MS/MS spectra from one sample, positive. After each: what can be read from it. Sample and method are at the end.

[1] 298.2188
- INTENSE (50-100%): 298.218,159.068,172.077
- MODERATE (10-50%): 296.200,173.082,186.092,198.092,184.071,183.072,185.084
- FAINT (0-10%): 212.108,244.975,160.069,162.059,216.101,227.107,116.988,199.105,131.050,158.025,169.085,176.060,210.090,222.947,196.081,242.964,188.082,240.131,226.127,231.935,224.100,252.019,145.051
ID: Tentative composition C20H28NO+. A better scan would help confirm this. Estimated probability 0.72. Eluted at 4.4 min.
Fragment ions: 131.050 C9H7O+; 172.077 C11H10NO+; 186.092 C12H12NO+; 198.092 C13H12NO+; 212.108 C14H14NO+ (C6H14 lost); 298.218 precursor

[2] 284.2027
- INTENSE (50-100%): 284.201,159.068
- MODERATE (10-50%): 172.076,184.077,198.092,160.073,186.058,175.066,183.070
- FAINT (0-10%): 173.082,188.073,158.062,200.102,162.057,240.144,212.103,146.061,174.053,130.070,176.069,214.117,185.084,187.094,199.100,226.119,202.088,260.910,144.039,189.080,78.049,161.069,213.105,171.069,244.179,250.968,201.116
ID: Ion C19H26NO+, likely [M+H]+ of C19H25NO; structure open. Class: Quinolines and derivatives. Estimated probability 0.86. Eluted at 4.5 min.
Fragment ions: 146.061 C9H8NO+; 158.062 C10H8NO+; 172.076 C11H10NO+; 184.077 C12H10NO+; 198.092 C13H12NO+ (C6H14 lost); 284.201 precursor
Candidates for C19H25NO [M+H]+, with the chance of each: CCCCCCCCC=Cc1cc(=O)c2ccccc2[nH]1 (in silico): 0.13; 3-methyl-2-[(E)-non-1-enyl]-1H-quinolin-4-one, CCCCCCCC=Cc1[nH]c2ccccc2c(=O)c1C: 0.03; something else: 0.84

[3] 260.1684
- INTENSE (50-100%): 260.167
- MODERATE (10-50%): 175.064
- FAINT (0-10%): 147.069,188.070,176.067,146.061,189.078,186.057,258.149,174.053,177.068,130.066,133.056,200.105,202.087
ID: Ion C16H22NO2+, likely [M+H]+ of C16H21NO2; structure open. Estimated probability 0.78. Eluted at 4.4 min.
Fragment ions: 146.061 C9H8NO+; 188.070 C11H10NO2+ (C5H12 lost); 260.167 precursor
Candidates for C16H21NO2 [M+H]+, with the chance of each: 2-heptyl-3-hydroxy-4(1H)-Quinolone, CCCCCCCc1nc2ccccc2c(O)c1O: 0.25; something else: 0.75

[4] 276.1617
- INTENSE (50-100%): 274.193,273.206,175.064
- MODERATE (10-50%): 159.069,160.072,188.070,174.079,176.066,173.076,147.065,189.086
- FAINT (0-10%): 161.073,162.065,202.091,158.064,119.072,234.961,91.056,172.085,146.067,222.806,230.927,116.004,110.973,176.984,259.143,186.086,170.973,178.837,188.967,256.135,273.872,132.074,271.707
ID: Tentative composition C16H22NO3+. A better scan would help confirm this. Much of the strong signal is not assigned to this ion. Eluted at 4.4 min.

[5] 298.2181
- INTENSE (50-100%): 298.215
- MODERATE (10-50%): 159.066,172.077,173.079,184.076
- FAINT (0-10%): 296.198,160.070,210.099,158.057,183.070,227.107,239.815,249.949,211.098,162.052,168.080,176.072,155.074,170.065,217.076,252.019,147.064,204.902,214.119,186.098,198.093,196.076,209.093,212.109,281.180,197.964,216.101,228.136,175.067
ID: Ion C20H28NO+, likely [M+H]+ of C20H27NO; structure open. Estimated probability 0.93. Eluted at 4.5 min.
Fragment ions: 168.080 C12H10N+; 172.077 C11H10NO+; 184.076 C12H10NO+; 198.093 C13H12NO+; 212.109 C14H14NO+ (C6H14 lost); 228.136 C15H18NO+ (C5H10 lost); 298.215 precursor
Candidates for C20H27NO [M+H]+, with the chance of each: 2-undec-3-enyl-1H-quinolin-4-one, CCCCCCCC=CCCc1cc(=O)c2ccccc2[nH]1: 0.30; 3-ethyl-2-non-1-enyl-1H-quinolin-4-one, CCCCCCCC=Cc1[nH]c2ccccc2c(=O)c1CC: 0.07; 4-heptyl-2,3,4,10-tetrahydro-1H-acridin-9-one, CCCCCCCC1CCCc2c1[nH]c1ccccc1c2=O: 0.04; something else: 0.59

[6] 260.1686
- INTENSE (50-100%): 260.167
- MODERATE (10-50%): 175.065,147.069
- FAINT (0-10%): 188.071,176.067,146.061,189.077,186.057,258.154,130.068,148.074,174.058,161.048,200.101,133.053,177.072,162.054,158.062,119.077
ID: Ion C16H22NO2+, likely [M+H]+ of C16H21NO2; structure open. Estimated probability 0.78. Eluted at 4.4 min.
Fragment ions: 146.061 C9H8NO+; 188.071 C11H10NO2+ (C5H12 lost); 260.167 precursor
Candidates for C16H21NO2 [M+H]+, with the chance of each: 2-heptyl-3-hydroxy-4(1H)-Quinolone, CCCCCCCc1nc2ccccc2c(O)c1O: 0.25; something else: 0.75

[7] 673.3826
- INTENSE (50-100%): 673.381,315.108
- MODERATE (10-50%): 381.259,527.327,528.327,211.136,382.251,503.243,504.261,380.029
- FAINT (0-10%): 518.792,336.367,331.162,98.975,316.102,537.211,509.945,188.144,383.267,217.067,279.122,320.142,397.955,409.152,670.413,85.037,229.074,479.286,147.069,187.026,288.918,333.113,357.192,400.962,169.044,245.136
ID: Tentative composition C32H58NaO13+. A better scan would help confirm this. Estimated probability 0.81. Eluted at 4.7 min.
Fragment ions: 331.162 C12H27O10+; 381.259 C20H38NaO5+; 383.267 C18H39O8+; 527.327 C28H47O9+; 673.381 precursor
Candidates for C32H58O13 [M+Na]+, with the chance of each: Rha-Rha-C10-C10, CCCCCCCC(CC(=O)O)OC(=O)CC(CCCCCCC)OC1OC(C)C(O)C(O)C1OC1OC(C)C(O)C(O)C1O: 0.28; CCCCCCCC(CC(=O)O)OC(=O)CC(CCCCCCC)OC1OC(C)C(O)C(OC2OC(C)C(O)C(O)C2O)C1O: 0.08; CCCCCC(C)C(CC(=O)O)OC(=O)CC(OC1OC(C)C(O)C(O)C1OC1OC(C)C(O)C(O)C1O)C(C)CCCCC: 0.04; something else: 0.60

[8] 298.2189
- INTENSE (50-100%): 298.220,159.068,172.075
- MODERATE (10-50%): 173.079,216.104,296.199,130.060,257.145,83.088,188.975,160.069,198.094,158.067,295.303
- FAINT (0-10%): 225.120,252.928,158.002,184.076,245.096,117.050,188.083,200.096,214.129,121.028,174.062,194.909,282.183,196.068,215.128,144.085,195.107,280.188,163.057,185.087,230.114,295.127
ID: Tentative composition C20H28NO+. Eluted at 4.3 min.

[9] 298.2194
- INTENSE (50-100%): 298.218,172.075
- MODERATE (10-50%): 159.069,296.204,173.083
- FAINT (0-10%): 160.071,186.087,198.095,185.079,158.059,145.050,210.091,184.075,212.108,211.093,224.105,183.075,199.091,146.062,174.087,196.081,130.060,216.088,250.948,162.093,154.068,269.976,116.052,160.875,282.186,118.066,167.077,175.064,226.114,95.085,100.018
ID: Tentatively CCCCCCCCC=CCc1cc(=O)c2ccccc2[nH]1 or a related isomer (C20H27NO, [M+H]+). Estimated probability 0.51. Eluted at 4.6 min.
Fragment ions: 158.059 C10H8NO+; 172.075 C11H10NO+; 184.075 C12H10NO+; 212.108 C14H14NO+ (C6H14 lost); 298.218 precursor
Candidates for C20H27NO [M+H]+, with the chance of each: CCCCCCCCC=CCc1cc(=O)c2ccccc2[nH]1: 0.51; 2-[(E)-dec-1-enyl]-1-methylquinolin-4-one, CCCCCCCCC=Cc1cc(=O)c2ccccc2n1C: 0.06; 2-octyl-1-prop-1-enylquinolin-4-one, CC=Cn1c(CCCCCCCC)cc(=O)c2ccccc21: 0.04; something else: 0.39

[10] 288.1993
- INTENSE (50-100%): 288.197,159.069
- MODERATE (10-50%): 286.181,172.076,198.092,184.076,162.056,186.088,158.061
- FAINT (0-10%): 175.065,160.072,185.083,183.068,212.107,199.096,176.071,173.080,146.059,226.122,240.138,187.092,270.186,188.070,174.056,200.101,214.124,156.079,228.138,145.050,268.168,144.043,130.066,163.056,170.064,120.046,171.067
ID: Tentative composition C18H26NO2+. Estimated probability 0.71. Eluted at 4.4 min.
Fragment ions: 146.059 C9H8NO+; 158.061 C10H8NO+; 162.056 C9H8NO2+; 172.076 C11H10NO+; 176.071 C10H10NO2+; 226.122 C15H16NO+ (C3H10O lost); 240.138 C16H18NO+ (C2H8O lost); 270.186 C18H24NO+ (H2O lost); 288.197 precursor

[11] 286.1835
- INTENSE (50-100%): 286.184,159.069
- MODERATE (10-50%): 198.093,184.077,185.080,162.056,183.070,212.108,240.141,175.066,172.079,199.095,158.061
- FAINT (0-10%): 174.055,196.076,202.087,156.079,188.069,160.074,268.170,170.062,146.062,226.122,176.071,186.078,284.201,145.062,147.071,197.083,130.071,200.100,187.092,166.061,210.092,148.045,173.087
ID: Tentatively 1-hydroxy-2-(non-1-en-1-yl)quinolin-4-one, CCCCCCCC=Cc1cc(=O)c2ccccc2n1O (C18H23NO2, [M+H]+). Class: Quinolines and derivatives. Estimated probability 0.58. Eluted at 4.2 min.
Fragment ions: 158.061 C10H8NO+; 162.056 C9H8NO2+; 174.055 C10H8NO2+; 184.077 C12H10NO+; 188.069 C11H10NO2+ (C7H14 lost); 198.093 C13H12NO+ (C5H12O lost); 202.087 C12H12NO2+ (C6H12 lost); 212.108 C14H14NO+ (C4H10O lost); 226.122 C15H16NO+ (C3H8O lost); 240.141 C16H18NO+ (C2H6O lost); 268.170 C18H22NO+ (H2O lost)
Candidates for C18H23NO2 [M+H]+, with the chance of each: 1-hydroxy-2-(non-1-en-1-yl)quinolin-4-one, CCCCCCCC=Cc1cc(=O)c2ccccc2n1O: 0.58; CCCCCC=CCc1c(C)c(O)c2ccccc2[n+]1[O-]: 0.17; something else: 0.25

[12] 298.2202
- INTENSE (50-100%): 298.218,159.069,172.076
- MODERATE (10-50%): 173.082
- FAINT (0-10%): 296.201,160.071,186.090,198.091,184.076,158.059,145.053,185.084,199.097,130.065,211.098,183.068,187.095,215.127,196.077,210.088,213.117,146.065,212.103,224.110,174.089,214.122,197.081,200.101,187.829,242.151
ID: Tentatively CCCCCCCCC=CCc1cc(=O)c2ccccc2[nH]1 or a related isomer (C20H27NO, [M+H]+). Class: Quinolines and derivatives. Estimated probability 0.52. Eluted at 4.6 min.
Fragment ions: 158.059 C10H8NO+; 172.076 C11H10NO+; 184.076 C12H10NO+; 186.090 C12H12NO+; 198.091 C13H12NO+; 298.218 precursor
Candidates for C20H27NO [M+H]+, with the chance of each: CCCCCCCCC=CCc1cc(=O)c2ccccc2[nH]1: 0.52; 2-[(E)-dec-1-enyl]-1-methylquinolin-4-one, CCCCCCCCC=Cc1cc(=O)c2ccccc2n1C: 0.06; 2-octyl-1-prop-1-enylquinolin-4-one, CC=Cn1c(CCCCCCCC)cc(=O)c2ccccc21: 0.04; something else: 0.38

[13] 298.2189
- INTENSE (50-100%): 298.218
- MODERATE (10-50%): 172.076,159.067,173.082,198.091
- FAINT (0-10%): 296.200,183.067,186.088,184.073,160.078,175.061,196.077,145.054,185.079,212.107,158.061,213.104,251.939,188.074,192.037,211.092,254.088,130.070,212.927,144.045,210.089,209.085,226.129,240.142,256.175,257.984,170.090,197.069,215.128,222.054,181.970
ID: Tentatively CCCCCCCCC=CCc1cc(=O)c2ccccc2[nH]1 or a related isomer (C20H27NO, [M+H]+). Estimated probability 0.64. Eluted at 4.5 min.
Fragment ions: 144.045 C9H6NO+; 158.061 C10H8NO+; 172.076 C11H10NO+; 198.091 C13H12NO+; 212.107 C14H14NO+ (C6H14 lost); 298.218 precursor
Candidates for C20H27NO [M+H]+, with the chance of each: CCCCCCCCC=CCc1cc(=O)c2ccccc2[nH]1: 0.50; 2-[(E)-dec-1-enyl]-1-methylquinolin-4-one, CCCCCCCCC=Cc1cc(=O)c2ccccc2n1C: 0.06; 2-octyl-1-prop-1-enylquinolin-4-one, CC=Cn1c(CCCCCCCC)cc(=O)c2ccccc21: 0.04; something else: 0.40

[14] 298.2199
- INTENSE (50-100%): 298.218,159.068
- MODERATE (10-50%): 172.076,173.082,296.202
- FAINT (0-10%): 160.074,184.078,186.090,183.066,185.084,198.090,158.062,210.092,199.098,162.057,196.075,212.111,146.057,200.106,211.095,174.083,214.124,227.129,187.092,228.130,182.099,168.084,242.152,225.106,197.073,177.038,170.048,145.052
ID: Tentatively CCCCCCCCC=CCc1cc(=O)c2ccccc2[nH]1 or a related isomer (C20H27NO, [M+H]+). Estimated probability 0.52. Eluted at 4.6 min.
Fragment ions: 158.062 C10H8NO+; 172.076 C11H10NO+; 186.090 C12H12NO+; 198.090 C13H12NO+; 298.218 precursor
Candidates for C20H27NO [M+H]+, with the chance of each: CCCCCCCCC=CCc1cc(=O)c2ccccc2[nH]1: 0.52; 2-[(E)-dec-1-enyl]-1-methylquinolin-4-one, CCCCCCCCC=Cc1cc(=O)c2ccccc2n1C: 0.06; 2-octyl-1-prop-1-enylquinolin-4-one, CC=Cn1c(CCCCCCCC)cc(=O)c2ccccc21: 0.04; something else: 0.38

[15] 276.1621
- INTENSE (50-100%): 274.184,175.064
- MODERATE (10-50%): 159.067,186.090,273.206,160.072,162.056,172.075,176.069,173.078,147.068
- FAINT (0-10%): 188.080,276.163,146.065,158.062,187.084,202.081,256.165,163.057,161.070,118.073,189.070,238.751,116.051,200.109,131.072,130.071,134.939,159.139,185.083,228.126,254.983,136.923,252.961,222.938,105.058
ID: Tentative composition C16H22NO3+. A better scan would help confirm this. Estimated probability 0.67. Eluted at 4.3 min.
Fragment ions: 162.056 C9H8NO2+; 172.075 C11H10NO+; 186.090 C12H12NO+ (C4H10O2 lost)
Candidates, with the chance of each: 2-heptyl-1,3-dihydroxyquinolin-4-one, CCCCCCCc1c(O)c(=O)c2ccccc2n1O as [M+H]+: 0.09; 1-hydroxy-2-(7-hydroxyheptyl)quinolin-1-ium-4-ol, OCCCCCCCc1cc(O)c2ccccc2[n+]1O as [M+H]+: 0.07; 3-hydroxy-2-(7-hydroxyheptyl)-1H-quinolin-4-one, OCCCCCCCc1nc2ccccc2c(O)c1O as [M+H]+ (in silico): 0.07; something else: 0.77

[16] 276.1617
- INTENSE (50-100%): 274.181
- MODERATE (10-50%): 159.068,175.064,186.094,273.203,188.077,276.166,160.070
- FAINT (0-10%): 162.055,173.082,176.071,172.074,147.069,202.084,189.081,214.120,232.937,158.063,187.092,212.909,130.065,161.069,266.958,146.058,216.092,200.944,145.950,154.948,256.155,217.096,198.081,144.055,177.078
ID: Tentative composition C16H22NO3+. A better scan would help confirm this. Much of the strong signal is not assigned to this ion. Eluted at 4.3 min.

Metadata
Organism or sample type: Pseudomonas aeruginosa
MS platform: microTOF LC
Strain: PA14
Extract: ethyl acetate/methanol
Genotype: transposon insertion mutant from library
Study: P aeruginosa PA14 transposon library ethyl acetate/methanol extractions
